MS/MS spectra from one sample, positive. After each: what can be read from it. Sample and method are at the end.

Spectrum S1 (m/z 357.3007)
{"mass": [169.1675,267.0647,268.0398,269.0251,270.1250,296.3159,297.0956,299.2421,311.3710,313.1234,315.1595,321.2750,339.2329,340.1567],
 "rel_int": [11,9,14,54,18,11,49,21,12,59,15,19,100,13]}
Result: Ion formula probably C21H41O4+. A better scan would help confirm this. Observed at 85.7 min.

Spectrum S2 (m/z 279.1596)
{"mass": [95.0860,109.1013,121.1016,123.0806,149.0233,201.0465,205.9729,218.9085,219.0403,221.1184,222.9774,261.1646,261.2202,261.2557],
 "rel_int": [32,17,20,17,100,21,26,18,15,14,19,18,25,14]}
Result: Ion C16H23O4+, likely [M+H]+ of C16H22O4; structure open. Observed at 85.7 min.

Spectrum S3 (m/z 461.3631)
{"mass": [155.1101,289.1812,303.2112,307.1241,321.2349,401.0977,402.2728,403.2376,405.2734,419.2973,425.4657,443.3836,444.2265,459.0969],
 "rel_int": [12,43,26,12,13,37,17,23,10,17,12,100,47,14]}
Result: Ion formula probably C29H49O4+. A better scan would help confirm this. Much of the strong signal is not assigned to this ion. Observed at 85.8 min.

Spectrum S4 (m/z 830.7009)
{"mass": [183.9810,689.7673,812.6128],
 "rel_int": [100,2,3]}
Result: Ion formula probably C48H97NO7P+. A better scan would help confirm this. Observed at 85.8 min.

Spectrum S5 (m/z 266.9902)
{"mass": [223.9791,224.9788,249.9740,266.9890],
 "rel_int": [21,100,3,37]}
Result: Reads as inorganic or metal-containing ion. Confidence 0.80. Observed at 85.8 min.

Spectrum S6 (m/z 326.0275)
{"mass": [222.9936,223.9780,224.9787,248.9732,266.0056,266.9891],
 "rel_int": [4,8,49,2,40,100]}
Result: Reads as inorganic or metal-containing ion. A better scan would help confirm this. Confidence 0.78. Observed at 85.9 min.

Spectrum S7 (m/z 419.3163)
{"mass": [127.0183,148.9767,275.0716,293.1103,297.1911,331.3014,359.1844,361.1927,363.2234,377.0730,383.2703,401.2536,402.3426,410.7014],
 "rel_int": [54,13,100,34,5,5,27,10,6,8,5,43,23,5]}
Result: Ion formula probably C26H43O4+. Much of the strong signal is not assigned to this ion. Observed at 85.9 min.

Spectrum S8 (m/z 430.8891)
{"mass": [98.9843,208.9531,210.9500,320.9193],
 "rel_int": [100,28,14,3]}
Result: Reads as inorganic or metal-containing ion. Confidence 0.80. Observed at 85.9 min.

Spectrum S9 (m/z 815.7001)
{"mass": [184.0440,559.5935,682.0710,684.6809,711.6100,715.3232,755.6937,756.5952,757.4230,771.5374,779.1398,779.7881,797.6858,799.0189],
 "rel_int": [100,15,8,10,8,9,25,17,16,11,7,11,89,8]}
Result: A weak lead: SM 42:1;O2, C47H95N2O6P, [M+H]+. A better scan would help confirm this. Confidence 0.69. Observed at 86.0 min.
Assigned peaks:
- 559.5935 C38H75N2+
- 797.6858 C47H94N2O5P+ (loss of H2O)

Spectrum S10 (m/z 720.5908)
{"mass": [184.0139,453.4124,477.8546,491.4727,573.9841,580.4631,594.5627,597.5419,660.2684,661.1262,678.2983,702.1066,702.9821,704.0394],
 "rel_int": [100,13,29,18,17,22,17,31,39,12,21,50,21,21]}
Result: Ion formula probably C40H83NO7P+. A better scan would help confirm this. Observed at 86.1 min.

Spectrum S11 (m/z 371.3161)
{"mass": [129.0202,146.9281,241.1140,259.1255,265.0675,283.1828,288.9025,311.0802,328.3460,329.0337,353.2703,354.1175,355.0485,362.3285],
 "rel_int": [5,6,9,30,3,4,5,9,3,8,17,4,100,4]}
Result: Ion formula C22H43O4+; adduct and structure open. A better scan would help confirm this. Much of the strong signal is not assigned to this ion. Observed at 86.1 min.

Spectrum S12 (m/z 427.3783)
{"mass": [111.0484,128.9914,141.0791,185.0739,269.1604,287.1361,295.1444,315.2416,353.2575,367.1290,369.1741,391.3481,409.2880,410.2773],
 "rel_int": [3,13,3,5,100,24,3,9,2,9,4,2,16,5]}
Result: Ion formula C26H51O4+; adduct and structure open. A better scan would help confirm this. Much of the strong signal is not assigned to this ion. Observed at 86.1 min.

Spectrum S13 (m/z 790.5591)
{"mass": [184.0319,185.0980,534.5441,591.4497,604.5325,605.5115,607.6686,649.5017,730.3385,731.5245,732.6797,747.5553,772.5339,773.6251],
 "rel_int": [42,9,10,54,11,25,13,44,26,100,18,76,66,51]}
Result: Ion C42H81NO10P+, likely [M+H]+ of C42H80NO10P; structure open. Likely class: Glycerophospholipids. A better scan would help confirm this. Confidence 0.87. Observed at 86.4 min.
Assigned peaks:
- 604.5325 C38H70NO4+
- 605.5115 C38H69O5+
- 649.5017 C39H69O7+
- 731.5245 C40H76O9P+ (loss of C2H5NO)
- 747.5553 C41H80O9P+ (loss of HNCO)

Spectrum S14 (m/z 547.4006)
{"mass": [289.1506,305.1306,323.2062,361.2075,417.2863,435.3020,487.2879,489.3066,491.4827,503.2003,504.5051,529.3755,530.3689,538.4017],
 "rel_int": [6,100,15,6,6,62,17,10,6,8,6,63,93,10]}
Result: Ion formula C33H55O6+; adduct and structure open. A better scan would help confirm this. Much of the strong signal is not assigned to this ion. Observed at 86.6 min.

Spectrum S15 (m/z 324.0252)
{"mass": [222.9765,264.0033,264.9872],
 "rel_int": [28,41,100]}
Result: Tentative formulas, best first: C8H16KNO8P+, score 0.17. Losses from the precursor: C2H4O2 to 264.0033. Observed at 86.6 min.

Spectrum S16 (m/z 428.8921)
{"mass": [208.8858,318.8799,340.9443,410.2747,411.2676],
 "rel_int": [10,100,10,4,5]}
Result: [M+H]+ of C9H15Cl6O4P, probably Tris(1,3-dichloro-2-propyl) phosphate, O=P(OC(CCl)CCl)(OC(CCl)CCl)OC(CCl)CCl. Likely class: Organic phosphoric acids and derivatives. A better scan would help confirm this. Confidence 0.75. Observed at 86.6 min.
Assigned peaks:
- 318.8799 C7H9Cl6O+
- 340.9443 C9H14Cl4O3P+ (loss of H2Cl2O)
Chance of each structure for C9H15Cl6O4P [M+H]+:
- 0.75 Tris(1,3-dichloro-2-propyl) phosphate, O=P(OC(CCl)CCl)(OC(CCl)CCl)OC(CCl)CCl
- 0.25 other

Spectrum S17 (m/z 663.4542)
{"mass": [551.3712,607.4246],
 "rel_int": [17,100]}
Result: [M+H]+ of C42H63O4P, probably Tris(2,4-di-tert-butylphenyl)phosphate, CC(C)(C)c1ccc(OP(=O)(Oc2ccc(C(C)(C)C)cc2C(C)(C)C)Oc2ccc(C(C)(C)C)cc2C(C)(C)C)c(C(C)(C)C)c1. A better scan would help confirm this. Confidence 0.74. Observed at 86.7 min.
Assigned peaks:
- 607.4246 C39H60O3P+ (loss of C3H4O)
Chance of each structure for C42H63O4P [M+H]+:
- 0.74 Tris(2,4-di-tert-butylphenyl)phosphate, CC(C)(C)c1ccc(OP(=O)(Oc2ccc(C(C)(C)C)cc2C(C)(C)C)Oc2ccc(C(C)(C)C)cc2C(C)(C)C)c(C(C)(C)C)c1
- 0.04 tris(3,5-ditert-butylphenyl) phosphate, CC(C)(C)c1cc(OP(=O)(Oc2cc(C(C)(C)C)cc(C(C)(C)C)c2)Oc2cc(C(C)(C)C)cc(C(C)(C)C)c2)cc(C(C)(C)C)c1
- 0.22 other

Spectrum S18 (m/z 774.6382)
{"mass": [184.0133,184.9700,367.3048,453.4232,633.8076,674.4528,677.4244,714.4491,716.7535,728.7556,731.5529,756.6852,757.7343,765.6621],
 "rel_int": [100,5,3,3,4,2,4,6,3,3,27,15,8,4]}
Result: Ion formula probably C44H89NO7P+. Confidence 0.53. Observed at 86.7 min.

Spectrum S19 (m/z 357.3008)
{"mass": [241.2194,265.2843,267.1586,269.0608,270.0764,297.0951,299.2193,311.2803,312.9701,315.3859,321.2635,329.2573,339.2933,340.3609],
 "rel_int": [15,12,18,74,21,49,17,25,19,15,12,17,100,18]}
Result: Ion formula probably C21H41O4+. Observed at 86.8 min.

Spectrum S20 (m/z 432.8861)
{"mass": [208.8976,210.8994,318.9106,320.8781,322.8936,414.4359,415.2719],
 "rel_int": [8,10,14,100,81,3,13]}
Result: Reads as inorganic or metal-containing ion. A better scan would help confirm this. Confidence 0.76. Observed at 86.8 min.

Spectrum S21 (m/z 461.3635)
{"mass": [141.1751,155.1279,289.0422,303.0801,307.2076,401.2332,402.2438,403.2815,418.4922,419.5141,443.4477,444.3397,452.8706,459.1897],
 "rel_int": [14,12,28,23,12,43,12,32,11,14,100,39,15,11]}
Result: Ion formula probably C29H49O4+. A better scan would help confirm this. Observed at 86.9 min.

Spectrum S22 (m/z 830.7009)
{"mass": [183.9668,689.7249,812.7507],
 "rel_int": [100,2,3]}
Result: Ion formula probably C48H97NO7P+. A better scan would help confirm this. Much of the strong signal is not assigned to this ion. Observed at 87.0 min.

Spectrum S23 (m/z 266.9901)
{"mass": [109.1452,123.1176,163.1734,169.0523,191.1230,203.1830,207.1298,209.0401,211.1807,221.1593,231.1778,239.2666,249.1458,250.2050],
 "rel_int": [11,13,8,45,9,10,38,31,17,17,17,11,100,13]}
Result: Reads as inorganic or metal-containing ion. A better scan would help confirm this. Confidence 0.78. Observed at 87.0 min.

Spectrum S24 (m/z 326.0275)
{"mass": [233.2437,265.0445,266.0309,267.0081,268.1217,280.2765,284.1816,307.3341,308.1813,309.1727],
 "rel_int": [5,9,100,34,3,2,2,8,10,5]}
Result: Reads as inorganic or metal-containing ion. A better scan would help confirm this. Confidence 0.78. Observed at 87.0 min.

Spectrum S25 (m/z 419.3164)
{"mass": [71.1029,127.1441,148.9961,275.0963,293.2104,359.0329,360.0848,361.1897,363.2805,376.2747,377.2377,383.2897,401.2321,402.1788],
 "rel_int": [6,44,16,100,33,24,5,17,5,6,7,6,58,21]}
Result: Ion formula probably C26H43O4+. Much of the strong signal is not assigned to this ion. Observed at 87.1 min.

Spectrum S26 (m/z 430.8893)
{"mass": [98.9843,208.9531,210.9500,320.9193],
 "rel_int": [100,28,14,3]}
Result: Reads as inorganic or metal-containing ion. Confidence 0.80. Observed at 87.1 min.

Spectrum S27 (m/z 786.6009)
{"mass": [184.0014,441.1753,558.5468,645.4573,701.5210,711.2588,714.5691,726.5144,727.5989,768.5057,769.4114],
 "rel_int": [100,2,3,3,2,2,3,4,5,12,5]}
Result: Ion formula probably C44H85NO8P+. Confidence 0.57. Observed at 87.2 min.
Assigned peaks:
- 184.0014 C3H7NO6P+
- 727.5989 C43H84O6P+ (loss of CHNO2)

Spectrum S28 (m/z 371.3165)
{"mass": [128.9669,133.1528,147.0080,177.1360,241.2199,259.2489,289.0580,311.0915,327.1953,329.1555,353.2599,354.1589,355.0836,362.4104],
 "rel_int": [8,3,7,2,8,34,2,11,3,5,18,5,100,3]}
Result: Ion formula C22H43O4+; adduct and structure open. A better scan would help confirm this. Much of the strong signal is not assigned to this ion. Observed at 87.2 min.

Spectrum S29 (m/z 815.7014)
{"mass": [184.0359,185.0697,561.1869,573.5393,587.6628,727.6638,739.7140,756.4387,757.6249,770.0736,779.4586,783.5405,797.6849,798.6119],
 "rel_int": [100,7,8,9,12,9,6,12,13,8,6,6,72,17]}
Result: Ion formula probably C47H96N2O6P+. Observed at 87.2 min.

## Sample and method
Organism or sample type: Homo sapiens
MS platform: LTQ Orbitrap Velos
Strain: Calu-3
Extract: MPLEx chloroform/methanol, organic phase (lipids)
Time: 24 h
Treatment: mock infection
Material: cultured lung cells, lipid extract
Method: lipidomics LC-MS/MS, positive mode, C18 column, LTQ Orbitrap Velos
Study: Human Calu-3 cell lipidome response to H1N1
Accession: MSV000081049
